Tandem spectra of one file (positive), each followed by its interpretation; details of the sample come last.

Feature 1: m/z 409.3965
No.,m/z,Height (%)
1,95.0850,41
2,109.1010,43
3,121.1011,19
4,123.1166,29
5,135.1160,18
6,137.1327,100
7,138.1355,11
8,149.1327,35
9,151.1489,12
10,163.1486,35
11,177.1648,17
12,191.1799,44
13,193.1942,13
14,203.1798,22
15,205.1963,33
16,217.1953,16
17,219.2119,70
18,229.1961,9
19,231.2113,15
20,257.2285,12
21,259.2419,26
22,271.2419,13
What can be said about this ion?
Fragments with one fitting formula: 151.1489 C11H19+. It comes off at 12.4 min.

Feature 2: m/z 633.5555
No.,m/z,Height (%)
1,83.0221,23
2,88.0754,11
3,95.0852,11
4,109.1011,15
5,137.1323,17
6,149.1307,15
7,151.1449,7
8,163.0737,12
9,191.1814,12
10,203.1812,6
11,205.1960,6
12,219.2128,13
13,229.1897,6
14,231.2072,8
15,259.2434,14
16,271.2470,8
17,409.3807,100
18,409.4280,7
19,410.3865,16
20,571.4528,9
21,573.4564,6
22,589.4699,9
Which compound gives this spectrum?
Fragments with one fitting formula: 88.0754 C4H10NO+, 83.0221 C3H3N2O+. It comes off at 12.4 min.

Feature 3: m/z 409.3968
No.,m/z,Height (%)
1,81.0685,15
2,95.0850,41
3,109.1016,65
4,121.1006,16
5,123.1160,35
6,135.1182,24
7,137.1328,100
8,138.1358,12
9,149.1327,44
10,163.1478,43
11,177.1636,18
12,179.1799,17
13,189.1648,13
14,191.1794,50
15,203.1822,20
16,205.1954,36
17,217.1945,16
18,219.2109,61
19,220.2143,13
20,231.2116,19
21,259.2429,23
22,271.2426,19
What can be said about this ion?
Fragments with one fitting formula: 137.1328 C10H17+, 135.1182 C10H15+, 109.1016 C8H13+. It comes off at 12.4 min.

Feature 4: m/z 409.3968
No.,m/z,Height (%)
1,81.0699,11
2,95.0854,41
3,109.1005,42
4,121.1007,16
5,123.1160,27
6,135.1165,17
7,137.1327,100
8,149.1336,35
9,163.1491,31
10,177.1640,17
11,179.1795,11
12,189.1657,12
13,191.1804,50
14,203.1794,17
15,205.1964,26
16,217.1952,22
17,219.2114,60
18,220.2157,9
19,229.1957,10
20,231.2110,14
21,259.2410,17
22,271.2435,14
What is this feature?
Unknown. It comes off at 12.4 min.

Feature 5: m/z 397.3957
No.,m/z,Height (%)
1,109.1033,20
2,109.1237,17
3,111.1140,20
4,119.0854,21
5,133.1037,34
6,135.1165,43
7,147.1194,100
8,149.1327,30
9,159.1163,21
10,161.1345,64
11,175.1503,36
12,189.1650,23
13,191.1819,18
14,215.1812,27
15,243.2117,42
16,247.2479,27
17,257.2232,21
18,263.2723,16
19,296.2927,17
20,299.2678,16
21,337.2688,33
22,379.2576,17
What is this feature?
Unknown. It comes off at 12.4 min.

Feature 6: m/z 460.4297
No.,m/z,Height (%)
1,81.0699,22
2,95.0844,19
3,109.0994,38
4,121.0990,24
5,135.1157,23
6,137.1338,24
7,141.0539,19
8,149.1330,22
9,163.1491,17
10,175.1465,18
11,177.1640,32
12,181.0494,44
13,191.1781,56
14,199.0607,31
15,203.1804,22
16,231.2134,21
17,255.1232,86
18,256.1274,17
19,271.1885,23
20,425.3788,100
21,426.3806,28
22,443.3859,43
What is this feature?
Fragments with one fitting formula: 137.1338 C10H17+. It comes off at 12.5 min.

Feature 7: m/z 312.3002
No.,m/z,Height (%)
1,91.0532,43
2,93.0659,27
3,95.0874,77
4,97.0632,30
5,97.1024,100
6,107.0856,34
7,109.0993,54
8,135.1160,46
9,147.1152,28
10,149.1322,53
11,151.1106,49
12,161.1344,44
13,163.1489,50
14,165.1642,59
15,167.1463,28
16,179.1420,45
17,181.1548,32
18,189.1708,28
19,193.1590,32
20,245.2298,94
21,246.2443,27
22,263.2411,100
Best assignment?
Fragments with one fitting formula: 165.1642 C12H21+, 97.1024 C7H13+. It comes off at 12.5 min.

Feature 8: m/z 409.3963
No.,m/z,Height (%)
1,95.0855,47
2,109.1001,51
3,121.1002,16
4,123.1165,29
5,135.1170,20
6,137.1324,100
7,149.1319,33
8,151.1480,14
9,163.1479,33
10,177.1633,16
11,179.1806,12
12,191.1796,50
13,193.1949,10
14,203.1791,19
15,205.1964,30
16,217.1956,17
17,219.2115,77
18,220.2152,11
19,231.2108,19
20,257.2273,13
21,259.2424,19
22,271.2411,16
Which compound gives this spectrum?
Fragments with one fitting formula: 135.1170 C10H15+. It comes off at 12.5 min.

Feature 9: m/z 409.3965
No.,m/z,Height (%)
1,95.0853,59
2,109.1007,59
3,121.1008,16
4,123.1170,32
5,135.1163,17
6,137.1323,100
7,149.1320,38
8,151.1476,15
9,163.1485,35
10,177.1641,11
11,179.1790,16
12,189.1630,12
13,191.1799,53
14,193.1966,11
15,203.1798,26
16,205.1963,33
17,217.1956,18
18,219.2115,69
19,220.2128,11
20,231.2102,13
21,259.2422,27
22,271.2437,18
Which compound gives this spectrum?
Unknown. It comes off at 12.6 min.

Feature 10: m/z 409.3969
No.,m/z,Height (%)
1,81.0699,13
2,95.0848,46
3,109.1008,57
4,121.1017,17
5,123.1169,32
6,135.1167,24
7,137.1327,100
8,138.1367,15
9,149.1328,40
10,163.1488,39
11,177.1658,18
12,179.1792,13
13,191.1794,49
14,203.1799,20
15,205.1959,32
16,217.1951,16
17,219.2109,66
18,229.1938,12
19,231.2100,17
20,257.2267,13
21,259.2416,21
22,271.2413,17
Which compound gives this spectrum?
Fragments with one fitting formula: 137.1327 C10H17+. It comes off at 12.6 min.

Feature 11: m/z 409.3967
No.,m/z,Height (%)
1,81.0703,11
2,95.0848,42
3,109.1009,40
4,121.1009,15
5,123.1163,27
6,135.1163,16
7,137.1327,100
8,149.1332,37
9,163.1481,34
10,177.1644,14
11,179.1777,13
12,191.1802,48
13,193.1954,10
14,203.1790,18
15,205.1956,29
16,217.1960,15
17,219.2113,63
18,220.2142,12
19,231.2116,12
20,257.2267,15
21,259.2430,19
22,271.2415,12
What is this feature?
Fragments with one fitting formula: 137.1327 C10H17+, 81.0703 C6H9+. It comes off at 12.6 min.

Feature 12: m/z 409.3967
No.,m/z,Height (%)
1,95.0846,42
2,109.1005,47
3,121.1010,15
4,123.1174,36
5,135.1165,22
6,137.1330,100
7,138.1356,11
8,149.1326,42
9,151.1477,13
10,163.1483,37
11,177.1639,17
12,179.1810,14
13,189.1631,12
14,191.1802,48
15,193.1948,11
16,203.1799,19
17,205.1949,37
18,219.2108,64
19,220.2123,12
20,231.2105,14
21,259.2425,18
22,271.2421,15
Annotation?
Fragments with one fitting formula: 137.1330 C10H17+, 123.1174 C9H15+. It comes off at 12.6 min.

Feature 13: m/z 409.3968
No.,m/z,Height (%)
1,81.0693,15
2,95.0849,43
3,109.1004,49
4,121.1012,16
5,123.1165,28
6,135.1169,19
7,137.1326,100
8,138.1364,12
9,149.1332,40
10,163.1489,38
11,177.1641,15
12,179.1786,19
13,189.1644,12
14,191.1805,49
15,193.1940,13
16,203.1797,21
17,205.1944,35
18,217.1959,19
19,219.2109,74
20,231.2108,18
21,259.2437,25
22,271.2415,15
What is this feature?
Unassigned. It comes off at 12.6 min.

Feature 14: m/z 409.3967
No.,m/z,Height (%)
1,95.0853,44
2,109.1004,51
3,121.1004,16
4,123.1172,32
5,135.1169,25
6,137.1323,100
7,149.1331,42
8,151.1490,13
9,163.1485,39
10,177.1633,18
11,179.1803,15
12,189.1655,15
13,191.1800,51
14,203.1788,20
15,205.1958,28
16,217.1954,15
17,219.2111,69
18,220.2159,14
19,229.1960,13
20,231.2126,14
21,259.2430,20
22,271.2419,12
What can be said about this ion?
Fragments with one fitting formula: 151.1490 C11H19+, 123.1172 C9H15+. It comes off at 12.6 min.

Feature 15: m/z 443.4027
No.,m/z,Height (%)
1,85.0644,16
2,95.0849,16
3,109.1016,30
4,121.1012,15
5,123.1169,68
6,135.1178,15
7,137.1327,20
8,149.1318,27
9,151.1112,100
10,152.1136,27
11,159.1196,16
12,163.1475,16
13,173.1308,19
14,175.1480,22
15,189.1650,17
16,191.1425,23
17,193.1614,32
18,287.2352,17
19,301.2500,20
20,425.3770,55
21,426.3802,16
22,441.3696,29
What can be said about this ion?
Fragments with one fitting formula: 135.1178 C10H15+, 109.1016 C8H13+. It comes off at 12.6 min.

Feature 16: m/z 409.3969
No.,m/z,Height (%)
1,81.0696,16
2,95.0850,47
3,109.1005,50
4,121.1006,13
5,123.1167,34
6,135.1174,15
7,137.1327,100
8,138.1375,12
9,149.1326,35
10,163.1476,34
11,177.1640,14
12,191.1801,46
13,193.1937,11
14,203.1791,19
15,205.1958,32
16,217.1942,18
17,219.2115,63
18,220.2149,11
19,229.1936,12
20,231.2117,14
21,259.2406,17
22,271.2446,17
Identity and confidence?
Fragments with one fitting formula: 137.1327 C10H17+, 135.1174 C10H15+. It comes off at 12.6 min.

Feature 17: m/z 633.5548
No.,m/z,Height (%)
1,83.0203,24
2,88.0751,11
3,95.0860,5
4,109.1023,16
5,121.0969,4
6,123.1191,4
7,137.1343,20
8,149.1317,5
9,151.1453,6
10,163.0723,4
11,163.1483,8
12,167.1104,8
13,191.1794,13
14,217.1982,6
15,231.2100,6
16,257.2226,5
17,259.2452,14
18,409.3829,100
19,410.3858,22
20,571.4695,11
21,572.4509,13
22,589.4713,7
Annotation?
Fragments with one fitting formula: 109.1023 C8H13+, 88.0751 C4H10NO+. It comes off at 12.7 min.

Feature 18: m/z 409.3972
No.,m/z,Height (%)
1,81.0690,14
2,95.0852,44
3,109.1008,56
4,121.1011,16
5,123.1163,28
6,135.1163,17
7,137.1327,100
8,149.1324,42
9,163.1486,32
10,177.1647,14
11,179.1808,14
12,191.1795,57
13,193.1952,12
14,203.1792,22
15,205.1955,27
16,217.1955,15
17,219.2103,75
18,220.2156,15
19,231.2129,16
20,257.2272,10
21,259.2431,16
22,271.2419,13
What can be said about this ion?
Fragments with one fitting formula: 137.1327 C10H17+. It comes off at 12.7 min.

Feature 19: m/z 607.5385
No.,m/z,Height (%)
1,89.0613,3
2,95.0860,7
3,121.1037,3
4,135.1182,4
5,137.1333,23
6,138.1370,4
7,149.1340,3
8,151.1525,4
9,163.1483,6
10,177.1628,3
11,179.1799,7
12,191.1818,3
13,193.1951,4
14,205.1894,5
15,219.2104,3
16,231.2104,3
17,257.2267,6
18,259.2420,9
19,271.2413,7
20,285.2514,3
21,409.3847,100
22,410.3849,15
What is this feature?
Fragments with one fitting formula: 137.1333 C10H17+, 95.0860 C7H11+. It comes off at 12.7 min.

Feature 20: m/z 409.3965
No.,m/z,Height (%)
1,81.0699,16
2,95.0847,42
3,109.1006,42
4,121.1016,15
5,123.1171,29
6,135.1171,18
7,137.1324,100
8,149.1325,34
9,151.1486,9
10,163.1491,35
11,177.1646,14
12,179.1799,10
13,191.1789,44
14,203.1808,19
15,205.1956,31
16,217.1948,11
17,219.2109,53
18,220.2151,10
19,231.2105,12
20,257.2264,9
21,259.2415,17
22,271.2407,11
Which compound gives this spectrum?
Fragments with one fitting formula: 151.1486 C11H19+, 135.1171 C10H15+, 123.1171 C9H15+. It comes off at 12.7 min.

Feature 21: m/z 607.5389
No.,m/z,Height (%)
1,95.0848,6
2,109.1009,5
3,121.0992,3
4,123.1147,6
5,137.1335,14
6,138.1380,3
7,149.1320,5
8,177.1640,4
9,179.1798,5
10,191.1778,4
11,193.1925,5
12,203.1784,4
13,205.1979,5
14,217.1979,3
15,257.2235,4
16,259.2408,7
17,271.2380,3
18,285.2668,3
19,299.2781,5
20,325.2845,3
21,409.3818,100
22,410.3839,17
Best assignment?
Ranked ion formulas (unconfirmed): C37H71N2O4+, score 0.28. Fragments with one fitting formula: 137.1335 C10H17+. It comes off at 12.7 min.

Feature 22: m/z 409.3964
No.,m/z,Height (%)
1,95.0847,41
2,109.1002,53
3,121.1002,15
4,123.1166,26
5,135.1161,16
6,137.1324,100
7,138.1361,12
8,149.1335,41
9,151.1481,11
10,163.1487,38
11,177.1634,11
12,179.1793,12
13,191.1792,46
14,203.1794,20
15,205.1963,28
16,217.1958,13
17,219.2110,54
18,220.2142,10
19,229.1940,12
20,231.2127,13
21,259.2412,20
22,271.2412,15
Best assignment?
No confident match or formula. It comes off at 12.7 min.

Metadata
Source: Euphorbia globosa
Acquired on: Maxis II q-TOF
Preparation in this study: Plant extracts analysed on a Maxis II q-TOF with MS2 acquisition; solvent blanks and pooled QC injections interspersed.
Title: Various plant parts
Keywords: Euphorbia, LC-MS
Repository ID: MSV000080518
